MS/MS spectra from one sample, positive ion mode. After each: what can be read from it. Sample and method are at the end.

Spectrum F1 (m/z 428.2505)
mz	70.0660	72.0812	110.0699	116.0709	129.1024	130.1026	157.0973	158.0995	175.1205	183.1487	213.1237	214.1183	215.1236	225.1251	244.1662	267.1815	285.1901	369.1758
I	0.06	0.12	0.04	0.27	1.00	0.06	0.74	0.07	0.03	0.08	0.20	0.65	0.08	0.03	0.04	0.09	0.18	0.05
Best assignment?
Tentatively CC(C)C(NC(=O)CN)C(=O)NCC(=O)NC(C(=O)N1CCCC1C(=O)O)C(C)C or a related isomer (C19H33N5O6, [M+H]+). Likely class: Polypeptides. Observed at 3.2 min.
Fragment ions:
369.1758 C16H25N4O6+
267.1815 C13H23N4O2+
244.1662 C11H22N3O3+
214.1183 C9H16N3O3+
213.1237 C10H17N2O3+
183.1487 C10H19N2O+
157.0973 C7H13N2O2+
129.1024 C6H13N2O+
116.0709 C5H10NO2+
72.0812 C4H10N+
70.0660 C4H8N+
Possible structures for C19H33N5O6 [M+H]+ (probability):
CC(C)C(NC(=O)CN)C(=O)NCC(=O)NC(C(=O)N1CCCC1C(=O)O)C(C)C, p=0.60
other, p=0.40

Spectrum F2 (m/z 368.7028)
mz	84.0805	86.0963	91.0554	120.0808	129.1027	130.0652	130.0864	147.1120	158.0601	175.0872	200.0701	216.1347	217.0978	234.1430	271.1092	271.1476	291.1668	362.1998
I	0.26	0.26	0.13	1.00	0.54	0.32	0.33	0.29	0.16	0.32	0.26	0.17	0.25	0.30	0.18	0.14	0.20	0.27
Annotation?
By mass alone: 130.0864 C6H12NO2+, 130.0652 C9H8N+, 129.1027 C6H13N2O+, 120.0808 C8H10N+, 86.0963 C5H12N+, 84.0805 C5H10N+. Commonly read as 130.0652 (indole methylene), 120.0808 (phenylalanine immonium), 86.0963 (leucine or isoleucine immonium), though other structures fit. Observed at 3.2 min.

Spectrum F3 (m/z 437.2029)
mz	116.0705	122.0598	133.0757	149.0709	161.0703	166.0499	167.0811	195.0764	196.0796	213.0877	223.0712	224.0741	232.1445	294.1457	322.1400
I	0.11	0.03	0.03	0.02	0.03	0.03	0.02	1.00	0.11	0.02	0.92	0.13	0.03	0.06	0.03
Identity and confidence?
Ion formula probably C20H29N4O7+. Observed at 3.1 min.
Fragment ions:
294.1457 C14H20N3O4+
223.0712 C10H11N2O4+
195.0764 C9H11N2O3+
116.0705 C5H10NO2+

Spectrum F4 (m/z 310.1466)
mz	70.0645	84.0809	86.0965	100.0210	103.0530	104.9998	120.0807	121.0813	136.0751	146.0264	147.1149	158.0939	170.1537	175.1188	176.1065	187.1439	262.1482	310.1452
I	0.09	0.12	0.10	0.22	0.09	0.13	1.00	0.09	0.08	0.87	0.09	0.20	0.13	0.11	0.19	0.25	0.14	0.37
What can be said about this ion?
By mass alone: 170.1537 C10H20NO+, 120.0807 C8H10N+, 86.0965 C5H12N+, 84.0809 C5H10N+. Commonly read as 120.0807 (phenylalanine immonium), though other structures fit. Observed at 3.1 min.

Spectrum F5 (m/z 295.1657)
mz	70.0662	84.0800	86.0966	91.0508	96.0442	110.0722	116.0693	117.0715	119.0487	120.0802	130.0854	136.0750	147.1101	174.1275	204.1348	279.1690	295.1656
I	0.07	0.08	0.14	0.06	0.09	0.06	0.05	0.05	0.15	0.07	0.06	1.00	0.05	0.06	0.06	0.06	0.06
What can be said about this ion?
Likely H-Tyr-Ile-OH, CCC(C)C(NC(=O)C(N)Cc1ccc(O)cc1)C(=O)O or a close isomer (C15H22N2O4, [M+H]+). Likely class: Carboxylic acids and derivatives. Observed at 3.1 min.
Fragment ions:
295.1656 precursor
174.1275 C12H16N+
136.0750 C8H10NO+
130.0854 C6H12NO2+
120.0802 C8H10N+
119.0487 C8H7O+
96.0442 C5H6NO+
91.0508 C2H7N2O2+
86.0966 C5H12N+
84.0800 C5H10N+
Possible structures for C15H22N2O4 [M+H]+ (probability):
H-Tyr-Ile-OH, CCC(C)C(NC(=O)C(N)Cc1ccc(O)cc1)C(=O)O, p=0.16
H-Tyr-Leu-OH, CC(C)CC(NC(=O)C(N)Cc1ccc(O)cc1)C(=O)O, p=0.09
other, p=0.75

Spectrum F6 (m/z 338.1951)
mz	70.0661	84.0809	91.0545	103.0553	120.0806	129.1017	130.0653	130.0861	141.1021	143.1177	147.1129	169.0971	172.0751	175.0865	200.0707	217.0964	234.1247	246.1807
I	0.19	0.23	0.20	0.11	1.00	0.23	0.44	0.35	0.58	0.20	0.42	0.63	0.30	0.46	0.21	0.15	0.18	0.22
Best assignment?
By mass alone: 147.1129 C6H15N2O2+, 143.1177 C7H15N2O+, 141.1021 C7H13N2O+, 130.0861 C6H12NO2+, 130.0653 C9H8N+, 120.0806 C8H10N+, 91.0545 C7H7+, 84.0809 C5H10N+. Commonly read as 130.0653 (indole methylene), 120.0806 (phenylalanine immonium), 91.0545 (benzyl or tropylium), though other structures fit. Observed at 3.2 min.

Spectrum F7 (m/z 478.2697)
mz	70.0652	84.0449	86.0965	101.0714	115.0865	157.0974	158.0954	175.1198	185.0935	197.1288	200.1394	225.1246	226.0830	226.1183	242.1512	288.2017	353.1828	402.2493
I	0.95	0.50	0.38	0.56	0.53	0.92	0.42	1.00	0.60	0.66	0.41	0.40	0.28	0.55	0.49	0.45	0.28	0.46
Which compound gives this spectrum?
By mass alone: 157.0974 C7H13N2O2+, 115.0865 C5H11N2O+, 101.0714 C4H9N2O+, 86.0965 C5H12N+, 84.0449 C4H6NO+, 70.0652 C4H8N+. Commonly read as 86.0965 (leucine or isoleucine immonium), 84.0449 (glutamate or glutamine fragment), 70.0652 (proline immonium), though other structures fit. Observed at 3.2 min.

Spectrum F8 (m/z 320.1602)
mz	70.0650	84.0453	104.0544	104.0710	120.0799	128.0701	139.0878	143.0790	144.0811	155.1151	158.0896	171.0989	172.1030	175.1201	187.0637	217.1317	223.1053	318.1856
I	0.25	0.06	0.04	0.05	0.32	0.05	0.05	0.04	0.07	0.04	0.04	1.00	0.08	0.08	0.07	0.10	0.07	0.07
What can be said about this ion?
The ion is C16H22N3O4+. A better scan would help confirm this. Observed at 3.2 min.

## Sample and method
Organism or sample type: Acinonyx jubatus
MS platform: maXis
Sample metadata: treatment: original diet (Special Beef); material: feces; health: healthy; method: C18 positive ESI maXis
Dataset: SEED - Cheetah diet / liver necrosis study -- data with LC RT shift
